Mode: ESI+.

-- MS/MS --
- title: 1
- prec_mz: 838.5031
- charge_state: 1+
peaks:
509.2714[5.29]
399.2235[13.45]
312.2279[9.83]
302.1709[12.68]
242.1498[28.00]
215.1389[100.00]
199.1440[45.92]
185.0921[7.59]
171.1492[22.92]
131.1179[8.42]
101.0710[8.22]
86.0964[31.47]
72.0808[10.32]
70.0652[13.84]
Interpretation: By mass alone: 171.1492 C9H19N2O+, 131.1179 C6H15N2O+, 101.0710 C4H9N2O+, 86.0964 C5H12N+, 72.0808 C4H10N+, 70.0652 C4H8N+. Retention 189 s.

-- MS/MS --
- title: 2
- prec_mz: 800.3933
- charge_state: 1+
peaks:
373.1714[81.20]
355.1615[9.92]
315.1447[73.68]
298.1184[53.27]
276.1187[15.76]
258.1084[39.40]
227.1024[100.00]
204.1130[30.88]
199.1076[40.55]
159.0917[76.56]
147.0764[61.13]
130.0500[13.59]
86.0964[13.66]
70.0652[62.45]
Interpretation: By mass alone: 159.0917 C10H11N2+, 147.0764 C5H11N2O3+, 130.0500 C5H8NO3+, 86.0964 C5H12N+, 70.0652 C4H8N+. Retention 192 s.

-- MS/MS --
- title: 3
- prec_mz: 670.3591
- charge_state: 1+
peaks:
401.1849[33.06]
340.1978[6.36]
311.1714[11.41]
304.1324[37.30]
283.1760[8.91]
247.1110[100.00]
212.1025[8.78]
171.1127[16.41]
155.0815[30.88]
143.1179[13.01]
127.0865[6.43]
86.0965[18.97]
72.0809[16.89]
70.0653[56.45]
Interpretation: Best ion formula, uncertain: C38H48N5O6+. (p = 0.54). Retention 193 s.
Peaks: 340.1978: C15H26N5O4+; 311.1714: C14H23N4O4+; 304.1324: C20H18NO2+; 283.1760: C13H23N4O3+; 247.1110: C18H15O+; 212.1025: C9H14N3O3+; 171.1127: C8H15N2O2+; 155.0815: C7H11N2O2+; 143.1179: C7H15N2O+; 127.0865: C6H11N2O+; 86.0965: C5H12N+; 72.0809: C4H10N+; 70.0653: C4H8N+

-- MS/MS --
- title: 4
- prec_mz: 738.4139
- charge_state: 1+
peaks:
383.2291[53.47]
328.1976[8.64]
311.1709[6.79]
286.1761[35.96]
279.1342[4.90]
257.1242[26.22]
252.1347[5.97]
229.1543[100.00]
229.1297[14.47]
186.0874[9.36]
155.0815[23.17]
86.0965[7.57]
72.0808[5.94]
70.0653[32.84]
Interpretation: By mass alone: 155.0815 C7H11N2O2+, 86.0965 C5H12N+, 72.0808 C4H10N+, 70.0653 C4H8N+. Retention 196 s.

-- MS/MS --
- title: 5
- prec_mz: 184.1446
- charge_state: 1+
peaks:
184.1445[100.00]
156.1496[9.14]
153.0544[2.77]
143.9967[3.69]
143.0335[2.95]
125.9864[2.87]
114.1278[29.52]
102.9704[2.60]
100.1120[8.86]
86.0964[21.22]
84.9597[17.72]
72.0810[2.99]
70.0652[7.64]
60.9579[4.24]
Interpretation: Best ion formula, uncertain: C9H18N3O+. (p = 0.52). Retention 197 s.
Peaks: 184.1445: C9H18N3O+ (precursor); 156.1496: C8H18N3+ loss of CO; 114.1278: C7H16N+ loss of C2H2N2O; 100.1120: C6H14N+ loss of C3H4N2O; 86.0964: C5H12N+ loss of C4H6N2O; 72.0810: C4H10N+; 70.0652: C4H8N+

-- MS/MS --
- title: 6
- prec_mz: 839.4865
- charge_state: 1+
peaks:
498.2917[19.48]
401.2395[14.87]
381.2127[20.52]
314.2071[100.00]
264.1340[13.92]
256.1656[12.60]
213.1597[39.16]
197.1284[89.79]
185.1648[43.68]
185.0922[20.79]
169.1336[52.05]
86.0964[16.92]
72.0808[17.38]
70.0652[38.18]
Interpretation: By mass alone: 169.1336 C9H17N2O+, 86.0964 C5H12N+, 72.0808 C4H10N+, 70.0652 C4H8N+. Retention 197 s.

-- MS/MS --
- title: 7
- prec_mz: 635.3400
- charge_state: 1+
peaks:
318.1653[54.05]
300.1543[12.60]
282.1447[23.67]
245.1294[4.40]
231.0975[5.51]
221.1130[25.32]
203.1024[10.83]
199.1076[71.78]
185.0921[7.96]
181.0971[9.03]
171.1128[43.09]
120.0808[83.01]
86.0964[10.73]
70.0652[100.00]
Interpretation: Best ion formula, uncertain: C30H47N6O9+. (p = 0.52). Retention 198 s.
Peaks: 318.1653: C13H24N3O6+; 300.1543: C11H20N6O4+•; 282.1447: C13H20N3O4+; 245.1294: C14H17N2O2+; 231.0975: C9H15N2O5+; 221.1130: C8H17N2O5+; 203.1024: C8H15N2O4+; 199.1076: C9H15N2O3+; 185.0921: C8H13N2O3+; 181.0971: C9H13N2O2+; 171.1128: C8H15N2O2+; 120.0808: C8H10N+; 86.0964: C5H12N+; 70.0652: C4H8N+

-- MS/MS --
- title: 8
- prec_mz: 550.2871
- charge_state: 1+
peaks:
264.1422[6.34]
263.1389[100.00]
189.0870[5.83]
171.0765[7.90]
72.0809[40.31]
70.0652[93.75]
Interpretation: Ion formula C26H40N5O8+; adduct and structure open. Likely class: Polypeptides. A better scan would help confirm this. (p = 0.94). Retention 200 s.
Peaks: 263.1389: C14H19N2O3+; 189.0870: C7H13N2O4+; 171.0765: C7H11N2O3+; 72.0809: C4H10N+; 70.0652: C4H8N+

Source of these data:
Species named by the depositors: Mammalia
Mass spectrometer: Q Exactive
This injection: extract: 50% methanol; method: LC-MS/MS, Q Exactive, DDA; material: in vitro digested food
Project: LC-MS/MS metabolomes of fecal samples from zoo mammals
Tags: Feces
